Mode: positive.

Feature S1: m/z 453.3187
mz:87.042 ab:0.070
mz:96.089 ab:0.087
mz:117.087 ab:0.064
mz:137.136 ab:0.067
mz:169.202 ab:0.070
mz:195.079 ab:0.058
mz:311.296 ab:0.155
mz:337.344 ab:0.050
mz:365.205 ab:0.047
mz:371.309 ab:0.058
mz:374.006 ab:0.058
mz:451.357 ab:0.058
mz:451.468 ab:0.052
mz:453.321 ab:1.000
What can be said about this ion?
Best ion formula, uncertain: C26H45O6+. This scan alone may not settle the call. RT = 8.1 min

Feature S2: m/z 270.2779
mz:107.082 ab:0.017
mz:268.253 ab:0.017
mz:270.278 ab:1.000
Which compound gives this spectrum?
Best ion formula, uncertain: C17H36NO+. This scan alone may not settle the call. RT = 8.1 min

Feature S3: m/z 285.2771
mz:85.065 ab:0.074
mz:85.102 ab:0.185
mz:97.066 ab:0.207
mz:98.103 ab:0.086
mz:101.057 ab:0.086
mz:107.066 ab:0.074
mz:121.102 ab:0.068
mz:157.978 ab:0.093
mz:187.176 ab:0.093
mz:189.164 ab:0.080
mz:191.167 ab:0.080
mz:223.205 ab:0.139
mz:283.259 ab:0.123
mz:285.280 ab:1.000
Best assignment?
Fragments with one fitting formula: 85.065 C5H9O+. RT = 8.2 min

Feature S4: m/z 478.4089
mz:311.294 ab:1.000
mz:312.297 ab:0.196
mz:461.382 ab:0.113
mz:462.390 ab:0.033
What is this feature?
The ion is C26H56NO6+. Much of the strong signal is not assigned to this ion. RT = 8.2 min

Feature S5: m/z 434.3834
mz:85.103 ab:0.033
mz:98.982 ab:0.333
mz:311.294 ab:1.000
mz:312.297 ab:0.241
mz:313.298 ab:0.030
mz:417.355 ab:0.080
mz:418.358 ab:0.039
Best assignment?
The ion is C24H52NO5+. Much of the strong signal is not assigned to this ion. RT = 8.2 min

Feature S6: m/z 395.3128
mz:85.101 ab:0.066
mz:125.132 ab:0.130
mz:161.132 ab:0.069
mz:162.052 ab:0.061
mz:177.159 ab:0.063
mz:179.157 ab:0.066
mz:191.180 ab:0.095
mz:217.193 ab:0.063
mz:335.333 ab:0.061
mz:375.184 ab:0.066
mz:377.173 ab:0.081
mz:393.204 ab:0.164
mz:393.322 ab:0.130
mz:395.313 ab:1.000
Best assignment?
Best ion formula, uncertain: C24H43O4+. This scan alone may not settle the call. RT = 8.2 min

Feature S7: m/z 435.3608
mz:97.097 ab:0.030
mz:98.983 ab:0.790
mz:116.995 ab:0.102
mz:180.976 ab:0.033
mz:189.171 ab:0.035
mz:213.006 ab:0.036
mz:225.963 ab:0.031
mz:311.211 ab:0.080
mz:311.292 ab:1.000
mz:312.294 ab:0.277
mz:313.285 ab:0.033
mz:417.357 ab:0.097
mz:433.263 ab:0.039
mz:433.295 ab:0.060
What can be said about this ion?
Best ion formula, uncertain: C24H52O4P+. RT = 8.3 min

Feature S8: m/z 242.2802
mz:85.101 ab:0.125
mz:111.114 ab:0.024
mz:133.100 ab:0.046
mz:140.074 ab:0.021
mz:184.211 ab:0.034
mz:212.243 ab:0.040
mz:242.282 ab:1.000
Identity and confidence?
Not annotated. RT = 8.3 min

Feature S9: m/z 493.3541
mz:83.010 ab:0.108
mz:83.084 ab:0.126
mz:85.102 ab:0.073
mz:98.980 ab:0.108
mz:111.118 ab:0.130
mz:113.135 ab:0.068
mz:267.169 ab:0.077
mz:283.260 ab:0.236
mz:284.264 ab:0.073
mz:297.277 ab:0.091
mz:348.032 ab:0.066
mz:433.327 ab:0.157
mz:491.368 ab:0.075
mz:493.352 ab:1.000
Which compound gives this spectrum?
[M+H]+ of C26H52O6S; probably 2-ethylhexyl 10-sulfooxyoctadecanoate, CCCCCCCCC(CCCCCCCCC(=O)OCC(CC)CCCC)OS(=O)(=O)O or a near isomer. RT = 8.3 min

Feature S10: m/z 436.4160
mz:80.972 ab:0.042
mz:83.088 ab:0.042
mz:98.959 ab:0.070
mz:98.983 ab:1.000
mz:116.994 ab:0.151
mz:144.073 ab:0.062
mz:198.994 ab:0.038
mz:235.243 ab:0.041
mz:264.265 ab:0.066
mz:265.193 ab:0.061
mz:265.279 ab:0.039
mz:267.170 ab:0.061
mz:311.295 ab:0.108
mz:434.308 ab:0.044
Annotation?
Best ion formula, uncertain: C28H54NO2+. This scan alone may not settle the call. Much of the strong signal is not assigned to this ion. RT = 8.3 min

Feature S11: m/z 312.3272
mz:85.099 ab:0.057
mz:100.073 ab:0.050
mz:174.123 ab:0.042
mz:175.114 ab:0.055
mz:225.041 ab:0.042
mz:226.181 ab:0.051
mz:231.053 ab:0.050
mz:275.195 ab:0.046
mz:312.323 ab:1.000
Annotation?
Best ion formula, uncertain: C20H42NO+. This scan alone may not settle the call. RT = 8.3 min

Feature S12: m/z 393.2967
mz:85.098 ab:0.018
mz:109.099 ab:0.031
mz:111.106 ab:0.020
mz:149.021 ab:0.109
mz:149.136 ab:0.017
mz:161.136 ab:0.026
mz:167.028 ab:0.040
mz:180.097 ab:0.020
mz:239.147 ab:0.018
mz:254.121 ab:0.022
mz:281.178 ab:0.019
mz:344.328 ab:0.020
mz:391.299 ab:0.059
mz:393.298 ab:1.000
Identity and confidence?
Best ion formula, uncertain: C24H41O4+. This scan alone may not settle the call. RT = 8.4 min

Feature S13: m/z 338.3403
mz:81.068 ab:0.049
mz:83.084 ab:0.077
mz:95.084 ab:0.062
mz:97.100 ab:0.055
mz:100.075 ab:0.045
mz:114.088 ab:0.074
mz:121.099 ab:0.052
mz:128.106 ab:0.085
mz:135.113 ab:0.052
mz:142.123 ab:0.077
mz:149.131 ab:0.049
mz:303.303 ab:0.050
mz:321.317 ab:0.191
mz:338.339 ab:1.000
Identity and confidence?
The ion is C22H44NO+. RT = 8.4 min

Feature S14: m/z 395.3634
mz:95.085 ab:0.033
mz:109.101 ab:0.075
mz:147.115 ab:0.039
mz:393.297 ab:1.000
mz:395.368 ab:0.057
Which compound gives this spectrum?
Best ion formula, uncertain: C29H47+. This scan alone may not settle the call. Much of the strong signal is not assigned to this ion. RT = 8.4 min

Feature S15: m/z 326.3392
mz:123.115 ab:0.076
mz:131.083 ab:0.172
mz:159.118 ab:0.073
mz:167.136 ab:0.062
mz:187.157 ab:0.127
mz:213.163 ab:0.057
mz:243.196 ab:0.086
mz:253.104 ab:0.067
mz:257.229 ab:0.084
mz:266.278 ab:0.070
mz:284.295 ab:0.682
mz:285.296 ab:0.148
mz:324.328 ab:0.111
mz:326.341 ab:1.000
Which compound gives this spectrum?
Best ion formula, uncertain: C21H44NO+. This scan alone may not settle the call. RT = 8.4 min

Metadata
Source: Homo sapiens
Instrument: maXis impact HD
Method: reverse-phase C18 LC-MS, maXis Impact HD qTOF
Material: stool (fecal swab)
Extract: 90% ethanol-water
Study: American Gut Phase 1 - Metabolomics
Tags: human, stool, fecal, metabolome
